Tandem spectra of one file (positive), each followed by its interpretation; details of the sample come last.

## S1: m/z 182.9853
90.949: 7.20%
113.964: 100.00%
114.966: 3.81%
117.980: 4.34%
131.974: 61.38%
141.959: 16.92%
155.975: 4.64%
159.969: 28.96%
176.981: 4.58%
Reads as inorganic or metal-containing ion. Retention time: 1.6 min.

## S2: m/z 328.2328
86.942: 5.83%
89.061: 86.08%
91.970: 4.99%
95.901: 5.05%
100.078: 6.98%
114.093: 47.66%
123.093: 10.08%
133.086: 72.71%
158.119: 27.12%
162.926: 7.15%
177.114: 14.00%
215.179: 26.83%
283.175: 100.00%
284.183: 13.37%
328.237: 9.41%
Ion formula probably C14H34NO7+. This scan alone may not settle the call. Retention time: 1.6 min.

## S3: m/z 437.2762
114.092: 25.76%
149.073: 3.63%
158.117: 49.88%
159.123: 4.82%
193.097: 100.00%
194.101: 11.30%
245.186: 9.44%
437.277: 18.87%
Ion formula probably C22H37N4O5+. Retention time: 1.6 min.
Annotated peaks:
114.092: C6H12NO+
158.117: C8H16NO2+
193.097: C10H13N2O2+
245.186: C12H25N2O3+
437.277: precursor

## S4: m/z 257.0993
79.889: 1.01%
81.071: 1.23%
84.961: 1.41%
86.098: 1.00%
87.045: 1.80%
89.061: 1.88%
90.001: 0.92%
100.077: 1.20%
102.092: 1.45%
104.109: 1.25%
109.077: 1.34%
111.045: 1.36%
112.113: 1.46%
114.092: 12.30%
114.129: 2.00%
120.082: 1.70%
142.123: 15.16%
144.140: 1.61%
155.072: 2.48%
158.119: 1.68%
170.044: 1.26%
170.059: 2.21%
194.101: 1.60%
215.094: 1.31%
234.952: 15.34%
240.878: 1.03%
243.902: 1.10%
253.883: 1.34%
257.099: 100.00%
Fragments with one fitting formula: 114.092 C6H12NO+, 89.061 C4H9O2+. Retention time: 1.6 min.

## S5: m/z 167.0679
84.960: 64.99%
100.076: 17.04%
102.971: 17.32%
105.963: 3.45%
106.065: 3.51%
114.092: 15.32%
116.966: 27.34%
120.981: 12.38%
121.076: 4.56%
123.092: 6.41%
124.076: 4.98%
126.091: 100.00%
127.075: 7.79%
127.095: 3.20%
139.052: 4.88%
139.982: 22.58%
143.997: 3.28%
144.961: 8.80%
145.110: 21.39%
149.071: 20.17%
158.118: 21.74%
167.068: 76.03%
Fragments with one fitting formula: 100.076 C5H10NO+. Retention time: 1.6 min.

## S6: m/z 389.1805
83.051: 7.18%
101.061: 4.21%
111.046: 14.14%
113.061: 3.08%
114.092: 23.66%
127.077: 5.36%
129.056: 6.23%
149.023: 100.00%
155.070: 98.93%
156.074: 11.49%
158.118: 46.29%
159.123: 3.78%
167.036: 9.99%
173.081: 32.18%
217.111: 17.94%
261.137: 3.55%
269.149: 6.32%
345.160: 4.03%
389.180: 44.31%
Ion formula probably C18H29O9+. May be an in-source fragment. Retention time: 1.7 min.
Annotated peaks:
149.023: C8H5O3+
173.081: C8H13O4+
389.180: precursor

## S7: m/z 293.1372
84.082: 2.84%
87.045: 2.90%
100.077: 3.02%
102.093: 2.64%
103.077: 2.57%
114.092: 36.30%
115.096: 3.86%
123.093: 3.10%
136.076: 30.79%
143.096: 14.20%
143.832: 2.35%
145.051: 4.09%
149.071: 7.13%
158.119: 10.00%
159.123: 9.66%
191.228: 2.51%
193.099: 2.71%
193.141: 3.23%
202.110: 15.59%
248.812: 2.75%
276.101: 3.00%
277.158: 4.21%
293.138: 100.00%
C15H18N4NaO+; most likely C15H18N4O as [M+Na]+. No structure assigned. Another ion of the same compound would help confirm this. Retention time: 1.7 min.
Annotated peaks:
84.082: C5H10N+
100.077: C5H10NO+
114.092: C6H12NO+
123.093: C7H11N2+
136.076: C8H10NO+
145.051: C7H5N4+
149.071: C8H9N2O+
202.110: C12H14N2O+•
293.138: precursor

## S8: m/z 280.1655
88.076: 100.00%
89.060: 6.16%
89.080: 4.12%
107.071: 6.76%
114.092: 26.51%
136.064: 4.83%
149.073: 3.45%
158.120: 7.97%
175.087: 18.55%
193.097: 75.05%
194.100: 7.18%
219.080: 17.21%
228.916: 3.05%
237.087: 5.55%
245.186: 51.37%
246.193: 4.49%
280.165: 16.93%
Ion formula probably C14H22N3O3+. Retention time: 1.7 min.
Annotated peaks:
88.076: C4H10NO+
107.071: C4H11O3+
114.092: C6H12NO+
175.087: C10H11N2O+
193.097: C10H13N2O2+
280.165: precursor

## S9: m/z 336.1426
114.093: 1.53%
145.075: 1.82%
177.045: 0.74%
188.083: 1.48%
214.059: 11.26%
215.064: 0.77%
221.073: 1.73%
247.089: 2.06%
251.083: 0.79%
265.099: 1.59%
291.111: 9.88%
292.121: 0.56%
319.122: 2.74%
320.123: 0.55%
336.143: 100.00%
Ion formula probably C16H19N5NaO2+. This scan alone may not settle the call. Retention time: 1.7 min.

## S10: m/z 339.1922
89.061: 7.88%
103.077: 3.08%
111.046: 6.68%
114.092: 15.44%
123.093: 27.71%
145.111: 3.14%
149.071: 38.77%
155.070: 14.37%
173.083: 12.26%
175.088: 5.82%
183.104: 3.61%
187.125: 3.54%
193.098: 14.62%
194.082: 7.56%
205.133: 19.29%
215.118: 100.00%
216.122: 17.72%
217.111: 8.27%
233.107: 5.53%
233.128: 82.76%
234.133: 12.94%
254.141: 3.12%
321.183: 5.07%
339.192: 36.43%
C17H27N2O5+; most likely C17H26N2O5 as [M+H]+. No structure assigned. Retention time: 1.7 min.
Annotated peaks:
114.092: C6H12NO+
149.071: C8H9N2O+
173.083: C11H11NO+•
175.088: C10H11N2O+
193.098: C10H13N2O2+
194.082: C10H12NO3+
205.133: C12H17N2O+
233.128: C13H17N2O2+
321.183: C17H25N2O4+
339.192: precursor

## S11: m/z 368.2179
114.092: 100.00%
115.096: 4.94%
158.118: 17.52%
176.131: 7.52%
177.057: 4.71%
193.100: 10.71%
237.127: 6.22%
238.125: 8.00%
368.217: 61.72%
Fragments with one fitting formula: 114.092 C6H12NO+. Candidate ion formulas, none certain: C18H30N3O5+, score 0.41. Retention time: 1.7 min.

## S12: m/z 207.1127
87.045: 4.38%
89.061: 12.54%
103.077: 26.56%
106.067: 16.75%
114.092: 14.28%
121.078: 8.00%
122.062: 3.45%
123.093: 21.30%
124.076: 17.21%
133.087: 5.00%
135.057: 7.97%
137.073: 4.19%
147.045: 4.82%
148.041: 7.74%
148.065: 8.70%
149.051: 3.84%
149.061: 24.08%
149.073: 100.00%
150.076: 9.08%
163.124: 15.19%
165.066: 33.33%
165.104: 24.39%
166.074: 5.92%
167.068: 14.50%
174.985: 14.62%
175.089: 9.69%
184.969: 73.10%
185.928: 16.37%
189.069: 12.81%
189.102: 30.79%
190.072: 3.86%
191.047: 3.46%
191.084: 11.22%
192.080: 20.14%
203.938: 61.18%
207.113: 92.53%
Ion formula C11H15N2O2+; adduct and structure open. This scan alone may not settle the call. Much of the strong signal is not assigned to this ion. Retention time: 1.7 min.

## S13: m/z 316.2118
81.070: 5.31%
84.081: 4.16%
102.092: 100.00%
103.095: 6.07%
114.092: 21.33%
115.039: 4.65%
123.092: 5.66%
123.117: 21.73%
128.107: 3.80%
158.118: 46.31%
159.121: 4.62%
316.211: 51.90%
C16H30NO5+; most likely C16H29NO5 as [M+H]+. No structure assigned. Retention time: 1.8 min.
Ranked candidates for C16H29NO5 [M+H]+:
0.11 COC(=O)CCC(=O)OCCN1C(C)(C)CC(O)CC1(C)C
0.03 CC1(C)CC(OC(=O)CCCC(=O)O)CC(C)(C)N1CCO (in silico)
0.03 COC(=O)CCC(=O)OC1CC(C)(C)N(CCO)C(C)(C)C1 (in silico)
0.83 something else
Annotated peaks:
81.070: C6H9+
84.081: C5H10N+
102.092: C5H12NO+
114.092: C6H12NO+
115.039: C5H7O3+
123.117: C9H15+
158.118: C8H16NO2+
316.211: precursor

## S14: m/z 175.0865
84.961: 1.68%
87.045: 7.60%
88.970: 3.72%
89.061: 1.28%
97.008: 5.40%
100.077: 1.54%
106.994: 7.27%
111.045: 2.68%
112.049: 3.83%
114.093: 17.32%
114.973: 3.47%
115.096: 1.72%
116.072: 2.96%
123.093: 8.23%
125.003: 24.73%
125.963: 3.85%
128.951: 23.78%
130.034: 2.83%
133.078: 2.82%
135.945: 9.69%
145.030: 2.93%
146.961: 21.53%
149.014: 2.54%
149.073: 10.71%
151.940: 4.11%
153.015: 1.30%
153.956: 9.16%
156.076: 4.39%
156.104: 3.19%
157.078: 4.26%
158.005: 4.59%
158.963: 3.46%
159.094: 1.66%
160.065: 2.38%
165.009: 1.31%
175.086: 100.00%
Ion formula probably C10H11N2O+. The call may need more than this one scan. Retention time: 1.8 min.

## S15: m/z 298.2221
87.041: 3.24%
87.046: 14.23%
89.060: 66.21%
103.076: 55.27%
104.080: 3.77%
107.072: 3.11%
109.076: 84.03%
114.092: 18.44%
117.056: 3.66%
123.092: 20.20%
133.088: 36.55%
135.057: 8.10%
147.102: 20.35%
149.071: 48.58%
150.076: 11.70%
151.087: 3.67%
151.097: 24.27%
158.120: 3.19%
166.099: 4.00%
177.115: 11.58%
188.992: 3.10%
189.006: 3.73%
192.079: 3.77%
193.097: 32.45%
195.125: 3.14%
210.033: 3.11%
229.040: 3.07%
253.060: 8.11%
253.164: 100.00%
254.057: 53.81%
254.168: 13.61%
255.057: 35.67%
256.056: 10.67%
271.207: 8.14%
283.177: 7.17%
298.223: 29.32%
Ion formula probably C13H32NO6+. This scan alone may not settle the call. Retention time: 1.8 min.

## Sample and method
Source: Homo sapiens
Acquired on: Q Exactive
Preparation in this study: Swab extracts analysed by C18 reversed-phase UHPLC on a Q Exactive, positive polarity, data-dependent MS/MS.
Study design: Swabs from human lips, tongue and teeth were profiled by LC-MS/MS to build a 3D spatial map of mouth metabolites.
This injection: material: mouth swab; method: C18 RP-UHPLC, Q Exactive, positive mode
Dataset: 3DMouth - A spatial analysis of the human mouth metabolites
